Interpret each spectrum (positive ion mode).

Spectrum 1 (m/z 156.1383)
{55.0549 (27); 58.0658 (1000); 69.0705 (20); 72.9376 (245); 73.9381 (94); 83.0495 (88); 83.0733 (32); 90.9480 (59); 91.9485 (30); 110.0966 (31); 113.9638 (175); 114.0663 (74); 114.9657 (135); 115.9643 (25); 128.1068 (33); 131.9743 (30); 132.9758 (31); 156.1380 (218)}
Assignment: Likely Triacetonamine, CC1(C)CC(=O)CC(C)(C)N1 (C9H17NO, [M+H]+). RT = 39.9 min.
Peak assignments: m/z 58.0658 C3H8N+ (loss of C6H10O) | m/z 83.0495 C5H7O+ (loss of C4H11N) | m/z 156.1380 C9H18NO+ (precursor)
Structure candidates for C9H17NO [M+H]+, most likely first: Triacetonamine, CC1(C)CC(=O)CC(C)(C)N1, p=88% | other, p=12%

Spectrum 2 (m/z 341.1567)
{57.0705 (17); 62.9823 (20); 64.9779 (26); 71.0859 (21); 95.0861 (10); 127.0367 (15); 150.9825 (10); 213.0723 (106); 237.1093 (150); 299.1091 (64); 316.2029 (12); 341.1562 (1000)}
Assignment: C15H26NaO7+; most likely C15H26O7 as [M+Na]+. No structure assigned. RT = 39.9 min

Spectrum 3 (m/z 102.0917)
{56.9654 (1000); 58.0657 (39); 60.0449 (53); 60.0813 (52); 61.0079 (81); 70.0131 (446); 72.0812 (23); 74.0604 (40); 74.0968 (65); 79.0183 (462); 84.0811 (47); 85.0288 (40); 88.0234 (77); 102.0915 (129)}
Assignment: By mass alone: 74.0968 C4H12N+, 60.0813 C3H10N+, 60.0449 C2H6NO+. Formula: undetermined. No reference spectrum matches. RT = 39.9 min

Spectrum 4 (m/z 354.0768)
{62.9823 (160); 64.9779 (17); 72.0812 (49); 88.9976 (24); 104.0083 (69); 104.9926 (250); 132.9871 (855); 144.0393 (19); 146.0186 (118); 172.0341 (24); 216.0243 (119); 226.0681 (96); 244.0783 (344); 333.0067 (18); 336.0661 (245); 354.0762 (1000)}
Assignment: Mass differences fit H2O to 336.0661. By mass alone: 72.0812 C4H10N+. Formula: undetermined. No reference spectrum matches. RT = 40.0 min

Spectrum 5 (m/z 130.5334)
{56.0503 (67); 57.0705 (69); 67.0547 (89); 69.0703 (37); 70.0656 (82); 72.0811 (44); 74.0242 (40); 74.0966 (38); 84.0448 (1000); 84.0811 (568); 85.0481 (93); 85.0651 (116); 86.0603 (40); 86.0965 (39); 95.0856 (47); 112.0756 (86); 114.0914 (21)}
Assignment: Formula: undetermined. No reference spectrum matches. RT = 40.0 min

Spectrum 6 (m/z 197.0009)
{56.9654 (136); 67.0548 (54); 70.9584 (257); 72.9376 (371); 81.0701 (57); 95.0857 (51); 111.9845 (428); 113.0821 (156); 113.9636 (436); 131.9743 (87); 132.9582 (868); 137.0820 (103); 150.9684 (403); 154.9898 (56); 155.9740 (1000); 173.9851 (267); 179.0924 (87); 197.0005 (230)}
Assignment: Likely inorganic or metal-containing ion. RT = 40.0 min

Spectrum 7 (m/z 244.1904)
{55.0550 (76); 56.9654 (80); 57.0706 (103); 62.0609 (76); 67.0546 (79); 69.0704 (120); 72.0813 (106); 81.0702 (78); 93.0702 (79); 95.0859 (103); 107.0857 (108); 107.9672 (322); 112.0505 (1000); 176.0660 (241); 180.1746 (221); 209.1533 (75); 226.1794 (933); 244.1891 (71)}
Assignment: Composition C13H26NO3+; not identified further. RT = 40.1 min.
Peak assignments: m/z 55.0550 C4H7+ (loss of C9H19NO3) | m/z 57.0706 C4H9+ (loss of C9H17NO3) | m/z 62.0609 C2H8NO+ (loss of C11H18O2) | m/z 67.0546 C5H7+ (loss of C8H19NO3) | m/z 69.0704 C5H9+ (loss of C8H17NO3) | m/z 72.0813 C4H10N+ (loss of C9H16O3) | m/z 81.0702 C6H9+ (loss of C7H17NO3) | m/z 93.0702 C7H9+ (loss of C6H17NO3) | m/z 95.0859 C7H11+ (loss of C6H15NO3) | m/z 107.0857 C8H11+ (loss of C5H15NO3) | m/z 180.1746 C12H22N+ (loss of CH2O2 + H2O) | m/z 209.1533 C13H21O2+ (loss of H2O + NH3) | m/z 226.1794 C13H24NO2+ (loss of H2O) | m/z 244.1891 C13H26NO3+ (precursor)

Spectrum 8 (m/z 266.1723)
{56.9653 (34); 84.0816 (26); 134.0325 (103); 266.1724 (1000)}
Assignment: Composition C13H25NNaO3+; not identified further. Another ion of the same compound would help confirm this. RT = 40.1 min

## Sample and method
MS platform: Q Exactive Plus
Method: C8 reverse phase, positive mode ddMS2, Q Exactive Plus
Run type: blank
Title: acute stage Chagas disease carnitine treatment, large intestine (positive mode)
